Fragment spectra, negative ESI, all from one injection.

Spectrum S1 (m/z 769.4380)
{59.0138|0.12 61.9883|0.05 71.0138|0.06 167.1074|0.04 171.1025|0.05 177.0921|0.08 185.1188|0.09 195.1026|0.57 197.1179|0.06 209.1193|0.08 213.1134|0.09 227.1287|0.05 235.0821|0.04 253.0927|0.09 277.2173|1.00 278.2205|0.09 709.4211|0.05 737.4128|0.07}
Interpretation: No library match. No confident formula. Low-mass fragments fit 171.1025 C9H15O3-, 71.0138 C3H3O2-, 59.0138 C2H3O2-. Energy setting: 27.5.

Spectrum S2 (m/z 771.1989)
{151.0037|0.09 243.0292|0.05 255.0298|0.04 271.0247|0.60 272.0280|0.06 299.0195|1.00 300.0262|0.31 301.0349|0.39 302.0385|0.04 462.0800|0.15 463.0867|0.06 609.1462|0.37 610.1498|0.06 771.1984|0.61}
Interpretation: [M-H]- of C33H40O21; a weak lead is Quercetin 3-galactoside-7-neohesperidoside, CC1OC(OC2C(Oc3cc(O)c4c(=O)c(OC5OC(CO)C(O)C(O)C5O)c(-c5ccc(O)c(O)c5)oc4c3)OC(CO)C(O)C2O)C(O)C(O)C1O or something close to it. (p = 0.53). Energy setting: 27.5.
Possible structures for C33H40O21 [M-H]- (probability): 0.20 CC1OC(Oc2c(-c3ccc(O)c(O)c3)oc3cc(OC4OC(CO)C(O)C(O)C4O)cc(O)c3c2=O)C(OC2OC(CO)C(O)C(O)C2O)C(O)C1O | 0.15 CC1OC(OC2C(Oc3c(-c4ccc(O)c(O)c4)oc4cc(OC5OC(CO)C(O)C(O)C5O)cc(O)c4c3=O)OC(CO)C(O)C2O)C(O)C(O)C1O | 0.13 Quercetin 3-galactoside-7-neohesperidoside, CC1OC(OC2C(Oc3cc(O)c4c(=O)c(OC5OC(CO)C(O)C(O)C5O)c(-c5ccc(O)c(O)c5)oc4c3)OC(CO)C(O)C2O)C(O)C(O)C1O | 0.12 quercetin 3-rutinoside-7-galactoside, CC1OC(OCC2OC(Oc3c(-c4ccc(O)c(O)c4)oc4cc(OC5OC(CO)C(O)C(O)C5O)cc(O)c4c3=O)C(O)C(O)C2O)C(O)C(O)C1O | 0.40 something else

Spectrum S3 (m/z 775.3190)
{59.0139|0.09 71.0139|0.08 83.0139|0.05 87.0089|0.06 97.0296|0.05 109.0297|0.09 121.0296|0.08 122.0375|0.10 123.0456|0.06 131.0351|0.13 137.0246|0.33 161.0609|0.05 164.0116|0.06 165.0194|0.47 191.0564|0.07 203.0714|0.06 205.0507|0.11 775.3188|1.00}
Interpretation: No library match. No confident formula. Low-mass fragments fit 131.0351 C5H7O4-, 123.0456 C7H7O2-, 109.0297 C6H5O2-, 97.0296 C5H5O2-, 87.0089 C3H3O3-, 83.0139 C4H3O2-, 71.0139 C3H3O2-, 59.0139 C2H3O2-. Energy setting: 27.5.

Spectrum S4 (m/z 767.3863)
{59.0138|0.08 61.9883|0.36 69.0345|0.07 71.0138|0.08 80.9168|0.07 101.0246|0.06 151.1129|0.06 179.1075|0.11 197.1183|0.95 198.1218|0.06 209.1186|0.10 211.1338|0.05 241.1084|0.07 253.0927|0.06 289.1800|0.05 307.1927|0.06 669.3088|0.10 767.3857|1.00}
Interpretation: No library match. No confident formula. Low-mass fragments fit 151.1129 C10H15O-, 101.0246 C4H5O3-, 71.0138 C3H3O2-, 69.0345 C4H5O-, 59.0138 C2H3O2-. Energy setting: 27.5.

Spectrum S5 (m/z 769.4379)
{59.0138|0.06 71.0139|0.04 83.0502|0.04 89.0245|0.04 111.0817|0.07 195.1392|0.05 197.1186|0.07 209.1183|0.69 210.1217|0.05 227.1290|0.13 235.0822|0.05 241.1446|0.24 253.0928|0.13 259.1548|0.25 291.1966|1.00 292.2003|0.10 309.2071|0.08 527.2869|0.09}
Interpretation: Best ion formula, uncertain: C40H65O14-. (p = 0.56). Energy setting: 27.5.

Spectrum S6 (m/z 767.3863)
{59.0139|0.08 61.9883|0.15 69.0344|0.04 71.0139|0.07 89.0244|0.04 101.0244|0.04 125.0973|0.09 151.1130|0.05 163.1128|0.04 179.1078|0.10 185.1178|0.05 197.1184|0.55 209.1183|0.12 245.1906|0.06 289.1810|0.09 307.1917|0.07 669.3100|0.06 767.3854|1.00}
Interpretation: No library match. No confident formula. Low-mass fragments fit 163.1128 C11H15O-, 151.1130 C10H15O-, 125.0973 C8H13O-, 101.0244 C4H5O3-, 89.0244 C3H5O3-, 71.0139 C3H3O2-, 69.0344 C4H5O-, 59.0139 C2H3O2-. Energy setting: 27.5.

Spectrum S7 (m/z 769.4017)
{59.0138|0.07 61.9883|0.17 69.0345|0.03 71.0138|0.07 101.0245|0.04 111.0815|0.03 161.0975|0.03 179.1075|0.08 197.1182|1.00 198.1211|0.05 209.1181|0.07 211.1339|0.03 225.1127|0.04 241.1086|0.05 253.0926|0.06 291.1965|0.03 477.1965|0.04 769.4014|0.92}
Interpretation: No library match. No confident formula. Low-mass fragments fit 71.0138 C3H3O2-, 59.0138 C2H3O2-. Energy setting: 27.5.

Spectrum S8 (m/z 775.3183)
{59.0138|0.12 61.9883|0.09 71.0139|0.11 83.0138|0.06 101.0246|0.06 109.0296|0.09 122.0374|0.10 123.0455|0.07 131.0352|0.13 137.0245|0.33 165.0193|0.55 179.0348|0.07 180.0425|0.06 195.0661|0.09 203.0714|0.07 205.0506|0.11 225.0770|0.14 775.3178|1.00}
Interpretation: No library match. No confident formula. Low-mass fragments fit 165.0193 C8H5O4-, 131.0352 C5H7O4-, 123.0455 C7H7O2-, 109.0296 C6H5O2-, 101.0246 C4H5O3-, 83.0138 C4H3O2-, 71.0139 C3H3O2-, 59.0138 C2H3O2-. Energy setting: 27.5.

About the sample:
Study organism: Tamarindus indica
MS platform: Q Exactive
Dataset: Reference metabolome of Tamarindus indica, several tissues, redundant spectra removed
